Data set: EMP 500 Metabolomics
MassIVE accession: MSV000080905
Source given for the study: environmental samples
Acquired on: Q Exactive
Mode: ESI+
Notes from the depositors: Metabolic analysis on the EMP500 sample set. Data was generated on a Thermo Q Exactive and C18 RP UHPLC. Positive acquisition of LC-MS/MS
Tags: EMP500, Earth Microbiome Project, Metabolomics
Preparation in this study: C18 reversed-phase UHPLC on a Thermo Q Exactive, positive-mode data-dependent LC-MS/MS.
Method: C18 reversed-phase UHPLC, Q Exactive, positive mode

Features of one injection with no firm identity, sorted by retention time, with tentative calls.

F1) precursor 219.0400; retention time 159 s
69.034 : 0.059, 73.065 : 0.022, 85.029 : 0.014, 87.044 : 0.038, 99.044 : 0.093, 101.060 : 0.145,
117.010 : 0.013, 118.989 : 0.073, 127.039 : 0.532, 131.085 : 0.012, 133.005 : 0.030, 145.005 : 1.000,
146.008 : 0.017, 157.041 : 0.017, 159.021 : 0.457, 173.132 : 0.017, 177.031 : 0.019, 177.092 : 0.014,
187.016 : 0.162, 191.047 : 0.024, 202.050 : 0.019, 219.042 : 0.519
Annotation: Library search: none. No confident formula. Fragments with one fitting formula: 101.060 C5H9O2+, 69.034 C4H5O+.

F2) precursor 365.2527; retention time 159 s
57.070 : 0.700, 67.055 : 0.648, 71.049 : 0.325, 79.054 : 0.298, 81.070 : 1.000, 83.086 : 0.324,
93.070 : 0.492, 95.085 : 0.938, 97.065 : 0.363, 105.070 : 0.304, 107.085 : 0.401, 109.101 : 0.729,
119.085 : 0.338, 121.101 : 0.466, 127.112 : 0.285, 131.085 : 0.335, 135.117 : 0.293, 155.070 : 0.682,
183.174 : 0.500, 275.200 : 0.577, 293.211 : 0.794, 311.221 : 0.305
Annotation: Tentative composition C18H37O7+. This ion alone may not settle the call.
Annotated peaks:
m/z 57.070 C4H9+
m/z 67.055 C5H7+
m/z 71.049 C4H7O+
m/z 79.054 C6H7+
m/z 81.070 C6H9+
m/z 83.086 C6H11+
m/z 93.070 C7H9+
m/z 95.085 C7H11+
m/z 97.065 C6H9O+
m/z 105.070 C8H9+
m/z 107.085 C8H11+
m/z 109.101 C8H13+
m/z 119.085 C9H11+
m/z 121.101 C9H13+
m/z 127.112 C8H15O+
m/z 131.085 C10H11+
m/z 135.117 C10H15+
m/z 155.070 C8H11O3+
m/z 183.174 C12H23O+
m/z 275.200 C18H27O2+ (H10O5 lost)
m/z 293.211 C18H29O3+ (H8O4 lost)
m/z 311.221 C18H31O4+ (3 H2O lost)

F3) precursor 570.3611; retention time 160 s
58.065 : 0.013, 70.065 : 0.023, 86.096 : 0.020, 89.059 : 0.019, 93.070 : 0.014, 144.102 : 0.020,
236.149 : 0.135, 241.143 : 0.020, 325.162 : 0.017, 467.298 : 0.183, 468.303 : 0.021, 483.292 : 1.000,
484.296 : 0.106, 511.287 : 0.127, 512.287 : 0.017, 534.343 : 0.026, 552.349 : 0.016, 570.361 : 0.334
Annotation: C30H52NO9+; most likely C30H51NO9 as [M+H]+. No structure assigned. This scan alone may not settle the call.
Annotated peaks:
m/z 236.149 C10H22NO5+
m/z 483.292 C26H43O8+ (C4H9NO lost)
m/z 570.361 C30H52NO9+ (precursor)

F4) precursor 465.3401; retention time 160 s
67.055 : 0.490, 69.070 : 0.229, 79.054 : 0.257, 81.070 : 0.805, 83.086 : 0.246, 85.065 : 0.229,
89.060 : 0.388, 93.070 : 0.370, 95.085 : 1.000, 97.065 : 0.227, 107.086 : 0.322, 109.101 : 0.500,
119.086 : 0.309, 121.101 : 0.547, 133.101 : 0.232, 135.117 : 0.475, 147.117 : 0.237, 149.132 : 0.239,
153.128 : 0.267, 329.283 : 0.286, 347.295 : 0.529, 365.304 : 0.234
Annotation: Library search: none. Tentative formulas, best first: C24H49O8+, score 0.61. Top candidate: [M+H]+ of C24H48O8. If C24H49O8+: peaks explained: 365.304 C23H41O3+, 347.295 C23H39O2+, 329.283 C23H37O+, 153.128 C10H17O+, 149.132 C11H17+, 147.117 C11H15+, 135.117 C10H15+, 133.101 C10H13+, 121.101 C9H13+, 119.086 C9H11+, 109.101 C8H13+, 107.086 C8H11+, 97.065 C6H9O+, 95.085 C7H11+, 93.070 C7H9+, 89.060 C4H9O2+, 85.065 C5H9O+, 83.086 C6H11+, 81.070 C6H9+, 79.054 C6H7+, 69.070 C5H9+, 67.055 C5H7+.

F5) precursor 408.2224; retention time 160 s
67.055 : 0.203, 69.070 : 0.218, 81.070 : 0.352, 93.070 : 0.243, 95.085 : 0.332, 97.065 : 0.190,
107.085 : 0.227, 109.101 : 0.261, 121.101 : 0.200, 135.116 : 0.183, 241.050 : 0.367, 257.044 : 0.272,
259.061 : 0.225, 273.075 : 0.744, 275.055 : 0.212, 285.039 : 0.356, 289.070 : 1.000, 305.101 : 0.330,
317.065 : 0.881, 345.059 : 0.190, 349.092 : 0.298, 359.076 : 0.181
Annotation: The ion is C18H34NO9+. This scan alone may not settle the call. Much of the strong signal is not assigned to this ion.

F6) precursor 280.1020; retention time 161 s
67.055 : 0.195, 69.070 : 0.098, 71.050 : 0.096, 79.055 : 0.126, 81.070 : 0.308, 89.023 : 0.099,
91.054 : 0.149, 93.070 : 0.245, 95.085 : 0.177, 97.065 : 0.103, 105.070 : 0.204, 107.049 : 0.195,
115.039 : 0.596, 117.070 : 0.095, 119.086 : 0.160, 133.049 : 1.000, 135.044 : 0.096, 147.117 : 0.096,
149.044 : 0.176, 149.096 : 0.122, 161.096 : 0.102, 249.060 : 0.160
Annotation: Tentative composition C10H18NO8+.
Annotated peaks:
m/z 67.055 C5H7+
m/z 69.070 C5H9+
m/z 71.050 C4H7O+
m/z 79.055 C6H7+
m/z 81.070 C6H9+
m/z 89.023 C3H5O3+
m/z 91.054 C7H7+
m/z 93.070 C7H9+
m/z 95.085 C7H11+
m/z 97.065 C6H9O+
m/z 105.070 C8H9+
m/z 107.049 C7H7O+
m/z 115.039 C5H7O3+
m/z 117.070 C9H9+
m/z 119.086 C9H11+
m/z 133.049 C5H9O4+
m/z 135.044 C8H7O2+
m/z 149.044 C5H9O5+
m/z 249.060 C9H13O8+ (CH5N lost)

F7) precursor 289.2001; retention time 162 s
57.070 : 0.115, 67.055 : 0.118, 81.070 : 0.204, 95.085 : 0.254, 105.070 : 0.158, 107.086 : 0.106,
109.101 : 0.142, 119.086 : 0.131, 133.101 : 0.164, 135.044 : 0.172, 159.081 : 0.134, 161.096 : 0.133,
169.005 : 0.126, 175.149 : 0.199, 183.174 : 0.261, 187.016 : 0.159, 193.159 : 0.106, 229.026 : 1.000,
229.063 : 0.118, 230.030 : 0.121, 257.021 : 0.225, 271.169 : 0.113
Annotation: C15H29O5+; most likely C15H28O5 as [M+H]+. No structure assigned. This scan alone may not settle the call.
Annotated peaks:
m/z 57.070 C4H9+
m/z 67.055 C5H7+
m/z 81.070 C6H9+
m/z 95.085 C7H11+
m/z 105.070 C8H9+
m/z 107.086 C8H11+
m/z 109.101 C8H13+
m/z 119.086 C9H11+
m/z 133.101 C10H13+
m/z 135.044 C8H7O2+
m/z 175.149 C13H19+
m/z 183.174 C12H23O+
m/z 193.159 C13H21O+ (C2H8O4 lost)

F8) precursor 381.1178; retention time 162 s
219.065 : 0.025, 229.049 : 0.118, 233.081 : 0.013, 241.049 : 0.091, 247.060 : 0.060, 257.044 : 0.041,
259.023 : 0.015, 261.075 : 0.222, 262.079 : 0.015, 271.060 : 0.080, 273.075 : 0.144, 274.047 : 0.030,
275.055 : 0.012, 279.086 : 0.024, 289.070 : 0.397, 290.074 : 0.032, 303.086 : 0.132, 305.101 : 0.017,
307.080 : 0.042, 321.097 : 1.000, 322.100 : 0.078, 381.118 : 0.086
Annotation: C18H21O9+; most likely C18H20O9 as [M+H]+. No structure assigned.
Annotated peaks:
m/z 229.049 C13H9O4+
m/z 247.060 C13H11O5+
m/z 261.075 C14H13O5+
m/z 271.060 C15H11O5+
m/z 273.075 C15H13O5+
m/z 289.070 C15H13O6+ (C3H8O3 lost)
m/z 303.086 C16H15O6+ (C2H6O3 lost)
m/z 307.080 C15H15O7+ (C3H6O2 lost)
m/z 321.097 C16H17O7+ (C2H4O2 lost)
m/z 381.118 C18H21O9+ (precursor)

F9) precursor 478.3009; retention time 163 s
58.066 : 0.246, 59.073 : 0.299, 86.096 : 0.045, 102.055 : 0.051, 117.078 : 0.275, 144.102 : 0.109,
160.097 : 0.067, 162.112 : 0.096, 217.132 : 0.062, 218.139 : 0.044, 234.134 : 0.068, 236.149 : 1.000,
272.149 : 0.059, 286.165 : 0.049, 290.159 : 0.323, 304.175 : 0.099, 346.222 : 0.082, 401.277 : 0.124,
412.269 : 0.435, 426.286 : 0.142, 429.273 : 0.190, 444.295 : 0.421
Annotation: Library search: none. Tentative formulas, best first: C23H44NO9+, score 0.67. If C23H44NO9+: fragments: 412.269 C22H38NO6+, 346.222 C17H32NO6+, 304.175 C14H26NO6+, 290.159 C13H24NO6+, 286.165 C14H24NO5+, 272.149 C13H22NO5+, 236.149 C10H22NO5+, 234.134 C10H20NO5+, 218.139 C10H20NO4+, 162.112 C7H16NO3+, 160.097 C7H14NO3+.

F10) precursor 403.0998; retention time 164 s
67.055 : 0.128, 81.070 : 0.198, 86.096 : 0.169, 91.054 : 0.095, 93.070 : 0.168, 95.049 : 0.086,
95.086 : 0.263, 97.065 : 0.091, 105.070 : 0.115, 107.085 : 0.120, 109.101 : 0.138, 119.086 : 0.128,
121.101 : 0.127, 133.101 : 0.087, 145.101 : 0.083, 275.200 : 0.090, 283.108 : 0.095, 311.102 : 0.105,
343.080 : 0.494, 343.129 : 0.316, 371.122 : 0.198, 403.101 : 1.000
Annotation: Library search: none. No confident formula. Neutral losses: C2H4O2 to 343.080. Fragments with one fitting formula: 145.101 C11H13+, 133.101 C10H13+, 121.101 C9H13+, 119.086 C9H11+, 109.101 C8H13+, 107.085 C8H11+, 105.070 C8H9+, 97.065 C6H9O+, 95.086 C7H11+, 95.049 C6H7O+, 93.070 C7H9+, 91.054 C7H7+, 86.096 C5H12N+, 81.070 C6H9+, 67.055 C5H7+. Commonly read as 91.054 (benzyl or tropylium), 86.096 (leucine or isoleucine immonium), though other structures fit.

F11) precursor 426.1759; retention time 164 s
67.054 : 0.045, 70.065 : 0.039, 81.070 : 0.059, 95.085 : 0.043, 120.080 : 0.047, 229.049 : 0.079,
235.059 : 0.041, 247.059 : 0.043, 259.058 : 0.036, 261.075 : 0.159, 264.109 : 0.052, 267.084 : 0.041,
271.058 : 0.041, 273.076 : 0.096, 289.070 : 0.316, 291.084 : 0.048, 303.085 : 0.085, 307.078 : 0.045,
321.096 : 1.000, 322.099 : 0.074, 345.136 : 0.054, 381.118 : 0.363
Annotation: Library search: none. No confident formula. Neutral losses: C2H7N to 381.118. Fragments with one fitting formula: 81.070 C6H9+.

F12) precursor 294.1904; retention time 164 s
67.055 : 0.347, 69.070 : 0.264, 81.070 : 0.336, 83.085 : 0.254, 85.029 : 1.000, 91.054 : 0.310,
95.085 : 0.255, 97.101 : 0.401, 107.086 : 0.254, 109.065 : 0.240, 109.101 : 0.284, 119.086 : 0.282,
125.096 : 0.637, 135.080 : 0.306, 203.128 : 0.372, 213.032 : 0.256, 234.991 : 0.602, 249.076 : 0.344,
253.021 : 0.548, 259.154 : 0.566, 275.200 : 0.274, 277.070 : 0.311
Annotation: C13H28NO6+; most likely C13H24O6 as [M+NH4]+. No structure assigned. This scan alone may not settle the call.
Annotated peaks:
m/z 67.055 C5H7+
m/z 69.070 C5H9+
m/z 81.070 C6H9+
m/z 83.085 C6H11+
m/z 85.029 C4H5O2+
m/z 91.054 C7H7+
m/z 95.085 C7H11+
m/z 97.101 C7H13+
m/z 107.086 C8H11+
m/z 109.065 C7H9O+
m/z 109.101 C8H13+
m/z 119.086 C9H11+
m/z 125.096 C8H13O+
m/z 135.080 C9H11O+
m/z 203.128 C10H19O4+ (C3H9NO2 lost)
m/z 259.154 C13H23O5+ (H2O + NH3 lost)
Possible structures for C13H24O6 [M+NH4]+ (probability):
9-O-(2,3-dihydroxypropyl) 1-O-methyl nonanedioate, COC(=O)CCCCCCCC(=O)OCC(O)CO (in silico) (0.08)
COC(=O)CCCCCCCC(=O)OC(CO)CO (in silico) (0.03)
not listed (0.89)

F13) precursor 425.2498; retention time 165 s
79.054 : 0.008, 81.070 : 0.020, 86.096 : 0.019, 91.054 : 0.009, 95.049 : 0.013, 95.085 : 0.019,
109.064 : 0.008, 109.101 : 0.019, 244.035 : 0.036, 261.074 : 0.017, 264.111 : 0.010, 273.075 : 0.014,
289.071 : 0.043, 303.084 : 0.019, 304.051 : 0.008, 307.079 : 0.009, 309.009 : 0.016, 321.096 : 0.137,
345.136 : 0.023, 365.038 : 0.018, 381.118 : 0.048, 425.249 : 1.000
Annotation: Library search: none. No confident formula. Fragments with one fitting formula: 109.101 C8H13+, 95.085 C7H11+, 95.049 C6H7O+, 91.054 C7H7+, 86.096 C5H12N+, 81.070 C6H9+, 79.054 C6H7+.

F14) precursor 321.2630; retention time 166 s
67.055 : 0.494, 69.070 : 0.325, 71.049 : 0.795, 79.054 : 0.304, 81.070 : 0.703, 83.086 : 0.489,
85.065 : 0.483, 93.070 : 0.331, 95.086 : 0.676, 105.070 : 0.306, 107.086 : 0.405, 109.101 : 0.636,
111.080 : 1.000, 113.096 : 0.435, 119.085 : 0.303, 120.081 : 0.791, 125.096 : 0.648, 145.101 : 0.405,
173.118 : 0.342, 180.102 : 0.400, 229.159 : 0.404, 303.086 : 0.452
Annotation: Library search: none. No confident formula. Fragments with one fitting formula: 120.081 C8H10N+, 119.085 C9H11+, 111.080 C7H11O+, 109.101 C8H13+, 107.086 C8H11+, 105.070 C8H9+, 95.086 C7H11+, 93.070 C7H9+, 85.065 C5H9O+, 83.086 C6H11+, 81.070 C6H9+, 79.054 C6H7+, 71.049 C4H7O+, 69.070 C5H9+, 67.055 C5H7+. Commonly read as 120.081 (phenylalanine immonium), though other structures fit.

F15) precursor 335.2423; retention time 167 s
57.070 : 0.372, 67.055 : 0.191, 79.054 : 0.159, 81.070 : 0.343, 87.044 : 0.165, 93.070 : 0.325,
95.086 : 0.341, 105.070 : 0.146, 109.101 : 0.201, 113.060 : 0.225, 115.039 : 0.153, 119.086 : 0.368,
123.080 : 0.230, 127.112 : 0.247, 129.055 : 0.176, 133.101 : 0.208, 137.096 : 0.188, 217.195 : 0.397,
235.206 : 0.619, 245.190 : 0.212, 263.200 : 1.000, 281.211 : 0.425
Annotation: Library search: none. Tentative formulas, best first: C17H35O6+, score 0.84. Top candidate: [M+H]+ of C17H34O6. If C17H35O6+: assigned ions: 281.211 C17H29O3+, 263.200 C17H27O2+, 245.190 C17H25O+, 235.206 C16H27O+, 217.195 C16H25+, 137.096 C9H13O+, 133.101 C10H13+, 129.055 C6H9O3+, 127.112 C8H15O+, 123.080 C8H11O+, 119.086 C9H11+, 115.039 C5H7O3+, 113.060 C6H9O2+, 109.101 C8H13+, 105.070 C8H9+, 95.086 C7H11+, 93.070 C7H9+, 87.044 C4H7O2+, 81.070 C6H9+, 79.054 C6H7+, 67.055 C5H7+, 57.070 C4H9+. Neutral losses: 3 H2O to 281.211.
